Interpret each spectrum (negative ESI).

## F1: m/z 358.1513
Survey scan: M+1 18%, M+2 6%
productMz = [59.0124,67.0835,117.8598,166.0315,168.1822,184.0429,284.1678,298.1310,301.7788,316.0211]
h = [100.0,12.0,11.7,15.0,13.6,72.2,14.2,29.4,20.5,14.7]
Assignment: Tentative composition C16H24NO8-. Much of the strong signal is not assigned to this ion. RT 9.8 min. Energy setting: 40.

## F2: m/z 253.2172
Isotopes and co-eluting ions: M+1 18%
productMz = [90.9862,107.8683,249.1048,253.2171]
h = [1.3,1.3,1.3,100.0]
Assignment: Tentative composition C16H29O2-. This scan alone may not settle the call. RT 9.9 min. Energy setting: 40.

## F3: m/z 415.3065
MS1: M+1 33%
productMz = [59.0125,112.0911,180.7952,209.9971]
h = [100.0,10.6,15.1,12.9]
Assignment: Tentative composition C23H43O6-. This scan alone may not settle the call. RT 9.9 min. Energy setting: 40.

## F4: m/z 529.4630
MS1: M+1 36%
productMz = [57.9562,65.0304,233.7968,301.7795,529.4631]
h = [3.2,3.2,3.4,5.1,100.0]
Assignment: Tentative composition C35H61O3-. This scan alone may not settle the call. RT 9.9 min. Energy setting: 40.

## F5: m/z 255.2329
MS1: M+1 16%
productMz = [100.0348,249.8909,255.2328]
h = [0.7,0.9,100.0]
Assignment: Tentative composition C16H31O2-. This scan alone may not settle the call. RT 9.9 min. Energy setting: 40.

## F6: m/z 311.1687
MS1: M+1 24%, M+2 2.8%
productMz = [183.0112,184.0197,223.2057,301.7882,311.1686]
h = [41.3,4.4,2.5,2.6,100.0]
assignment = ["C8H7O3S- loss of C9H20","C8H8O3S-•","C15H27O- loss of C2O2S","","C17H27O3S- (precursor)"]
Assignment: Tentative composition C17H27O3S-. RT 9.9 min. Energy setting: 40.
Chance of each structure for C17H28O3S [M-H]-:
4-undecan-3-ylbenzenesulfonic acid, CCCCCCCCC(CC)c1ccc(S(=O)(=O)O)cc1 (0.06)
C11-LAS, CCCCCCC(CCCC)c1ccc(S(=O)(=O)O)cc1 (0.06)
4-undecan-2-ylbenzenesulfonic acid, CCCCCCCCCC(C)c1ccc(S(=O)(=O)O)cc1 (0.06)
4-undecan-4-ylbenzenesulfonic acid, CCCCCCCC(CCC)c1ccc(S(=O)(=O)O)cc1 (in silico) (0.03)
4-undecan-6-ylbenzenesulfonic acid, CCCCCC(CCCCC)c1ccc(S(=O)(=O)O)cc1 (0.03)
none of these (0.76)

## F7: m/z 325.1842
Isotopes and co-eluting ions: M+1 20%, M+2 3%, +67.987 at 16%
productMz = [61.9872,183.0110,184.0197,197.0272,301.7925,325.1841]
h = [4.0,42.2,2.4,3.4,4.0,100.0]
assignment = ["","C8H7O3S- loss of C10H22","","C9H9O3S- loss of C9H20","","C18H29O3S- (precursor)"]
Assignment: Tentatively Dodecylbenzenesulfonic acid, CCCCCCCCCCCCc1ccc(S(=O)(=O)O)cc1 or a related isomer (C18H30O3S, [M-H]-). Likely class: Benzene and substituted derivatives. This scan alone may not settle the call. RT 9.9 min. Energy setting: 40.
Chance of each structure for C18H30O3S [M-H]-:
Dodecylbenzenesulfonic acid, CCCCCCCCCCCCc1ccc(S(=O)(=O)O)cc1 (0.29)
4-dodecan-3-ylbenzenesulfonic acid, CCCCCCCCCC(CC)c1ccc(S(=O)(=O)O)cc1 (0.05)
none of these (0.66)

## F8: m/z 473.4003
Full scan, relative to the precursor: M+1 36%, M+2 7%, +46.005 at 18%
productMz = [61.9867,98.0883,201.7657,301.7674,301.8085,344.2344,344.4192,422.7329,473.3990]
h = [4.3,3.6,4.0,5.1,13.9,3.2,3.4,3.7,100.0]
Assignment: Tentative composition C31H53O3-. This scan alone may not settle the call. RT 9.9 min. Energy setting: 40.

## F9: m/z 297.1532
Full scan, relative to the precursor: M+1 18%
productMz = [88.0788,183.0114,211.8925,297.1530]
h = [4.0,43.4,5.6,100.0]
assignment = ["","C8H7O3S- loss of C8H18","","C16H25O3S- (precursor)"]
Assignment: Tentative composition C16H25O3S-. RT 9.9 min. Energy setting: 40.
Chance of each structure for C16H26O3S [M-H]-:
4-decan-3-ylbenzenesulfonic acid, CCCCCCCC(CC)c1ccc(S(=O)(=O)O)cc1 (0.21)
none of these (0.79)

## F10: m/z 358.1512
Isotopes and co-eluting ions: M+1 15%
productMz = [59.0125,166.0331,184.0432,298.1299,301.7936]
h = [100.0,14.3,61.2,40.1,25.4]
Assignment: Tentative composition C16H24NO8-. RT 9.9 min. Energy setting: 40.

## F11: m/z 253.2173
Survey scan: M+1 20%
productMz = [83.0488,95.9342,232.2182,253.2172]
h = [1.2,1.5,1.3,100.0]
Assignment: Tentative composition C16H29O2-. This scan alone may not settle the call. RT 9.9 min. Energy setting: 40.

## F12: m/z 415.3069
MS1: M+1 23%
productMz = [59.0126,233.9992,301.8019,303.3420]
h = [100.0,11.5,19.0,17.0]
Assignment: Tentative composition C23H43O6-. RT 9.9 min. Energy setting: 40.

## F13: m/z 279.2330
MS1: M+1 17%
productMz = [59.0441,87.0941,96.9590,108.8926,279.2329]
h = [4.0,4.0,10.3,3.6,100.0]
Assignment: Tentative composition C18H31O2-. This scan alone may not settle the call. RT 9.9 min. Energy setting: 40.

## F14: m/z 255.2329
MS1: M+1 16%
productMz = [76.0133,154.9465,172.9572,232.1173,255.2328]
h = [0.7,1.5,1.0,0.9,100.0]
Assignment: Tentative composition C16H31O2-. This scan alone may not settle the call. RT 9.9 min. Energy setting: 40.

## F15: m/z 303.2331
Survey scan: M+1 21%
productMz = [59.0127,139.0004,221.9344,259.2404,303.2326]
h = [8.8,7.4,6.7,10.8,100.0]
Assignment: Tentative composition C20H31O2-. This scan alone may not settle the call. RT 9.9 min. Energy setting: 40.

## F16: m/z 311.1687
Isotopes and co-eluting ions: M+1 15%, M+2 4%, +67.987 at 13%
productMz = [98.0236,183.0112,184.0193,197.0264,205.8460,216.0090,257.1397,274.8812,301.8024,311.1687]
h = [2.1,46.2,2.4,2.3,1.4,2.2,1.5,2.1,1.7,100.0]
assignment = ["","C8H7O3S- loss of C9H20","","","","","","","","C17H27O3S- (precursor)"]
Assignment: C17H27O3S-; most likely C17H28O3S as [M-H]-. No structure assigned. This scan alone may not settle the call. RT 10.0 min. Energy setting: 40.
Chance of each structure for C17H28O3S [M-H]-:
4-undecan-3-ylbenzenesulfonic acid, CCCCCCCCC(CC)c1ccc(S(=O)(=O)O)cc1 (0.29)
C11-LAS, CCCCCCC(CCCC)c1ccc(S(=O)(=O)O)cc1 (0.09)
none of these (0.62)

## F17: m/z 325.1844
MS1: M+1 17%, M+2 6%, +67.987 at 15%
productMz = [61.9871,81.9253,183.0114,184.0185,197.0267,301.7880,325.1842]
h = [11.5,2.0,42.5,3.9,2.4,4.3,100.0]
assignment = ["","","C8H7O3S- loss of C10H22","","C9H9O3S- loss of C9H20","","C18H29O3S- (precursor)"]
Assignment: Composition C18H29O3S-; not identified further. Likely class: Benzene and substituted derivatives. This scan alone may not settle the call. RT 10.0 min. Energy setting: 40.

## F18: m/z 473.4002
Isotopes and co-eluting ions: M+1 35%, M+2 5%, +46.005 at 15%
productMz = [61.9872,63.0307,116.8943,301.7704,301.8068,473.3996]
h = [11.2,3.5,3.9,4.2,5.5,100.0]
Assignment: Tentative composition C31H53O3-. This scan alone may not settle the call. RT 10.0 min. Energy setting: 40.

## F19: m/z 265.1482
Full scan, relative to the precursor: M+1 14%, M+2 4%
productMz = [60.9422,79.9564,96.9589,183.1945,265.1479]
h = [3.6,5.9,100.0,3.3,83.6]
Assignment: C12H25O4S-; most likely C12H26O4S as [M-H]-. No structure assigned. RT 10.0 min. Energy setting: 40.

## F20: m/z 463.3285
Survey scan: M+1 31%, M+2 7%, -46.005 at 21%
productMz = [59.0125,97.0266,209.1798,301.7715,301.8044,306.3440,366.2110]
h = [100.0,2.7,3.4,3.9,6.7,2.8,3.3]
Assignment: Tentative composition C24H47O8-. This scan alone may not settle the call. RT 10.0 min. Energy setting: 40.

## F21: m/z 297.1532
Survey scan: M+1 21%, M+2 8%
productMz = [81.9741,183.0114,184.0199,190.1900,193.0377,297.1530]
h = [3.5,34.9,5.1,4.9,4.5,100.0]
assignment = ["","C8H7O3S- loss of C8H18","C8H8O3S-•","","","C16H25O3S- (precursor)"]
Assignment: C16H25O3S-; most likely C16H26O3S as [M-H]-. No structure assigned. Likely class: Benzene and substituted derivatives. This scan alone may not settle the call. RT 10.0 min. Energy setting: 40.
Chance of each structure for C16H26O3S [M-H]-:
4-decan-3-ylbenzenesulfonic acid, CCCCCCCC(CC)c1ccc(S(=O)(=O)O)cc1 (0.17)
4-decan-2-ylbenzenesulfonic acid, CCCCCCCCC(C)c1ccc(S(=O)(=O)O)cc1 (0.06)
4-decylbenzenesulfonic acid, CCCCCCCCCCc1ccc(S(=O)(=O)O)cc1 (0.04)
4-decan-5-ylbenzenesulfonic acid, CCCCCC(CCCC)c1ccc(S(=O)(=O)O)cc1 (0.04)
C10-LAS, CCCCCCC(CCC)c1ccc(S(=O)(=O)O)cc1 (0.03)
none of these (0.66)

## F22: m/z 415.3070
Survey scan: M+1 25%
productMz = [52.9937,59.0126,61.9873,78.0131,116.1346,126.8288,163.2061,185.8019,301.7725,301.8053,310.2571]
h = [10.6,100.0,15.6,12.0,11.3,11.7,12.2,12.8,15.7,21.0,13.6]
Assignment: Tentative composition C23H43O6-. This scan alone may not settle the call. Much of the strong signal is not assigned to this ion. RT 10.0 min. Energy setting: 40.

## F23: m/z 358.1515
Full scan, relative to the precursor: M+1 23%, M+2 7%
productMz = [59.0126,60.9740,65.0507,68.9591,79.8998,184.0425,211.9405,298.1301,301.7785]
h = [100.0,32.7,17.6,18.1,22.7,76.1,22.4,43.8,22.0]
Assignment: Tentative composition C16H24NO8-. Much of the strong signal is not assigned to this ion. RT 10.0 min. Energy setting: 40.

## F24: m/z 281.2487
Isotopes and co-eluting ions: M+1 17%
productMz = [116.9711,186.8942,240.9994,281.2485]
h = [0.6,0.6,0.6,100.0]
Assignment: Tentative composition C18H33O2-. RT 10.0 min. Energy setting: 40.

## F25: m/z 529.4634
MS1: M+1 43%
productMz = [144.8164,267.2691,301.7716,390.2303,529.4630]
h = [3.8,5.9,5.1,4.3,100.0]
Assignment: Tentative composition C35H61O3-. RT 10.0 min. Energy setting: 40.

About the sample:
Sample origin: Homo sapiens
Instrument: Thermo Q Exactive HF hybrid Orbitrap
Sample: treatment: mock infection (DMEM only); material: A549 cells; strain: A549; time: 4 days
Title: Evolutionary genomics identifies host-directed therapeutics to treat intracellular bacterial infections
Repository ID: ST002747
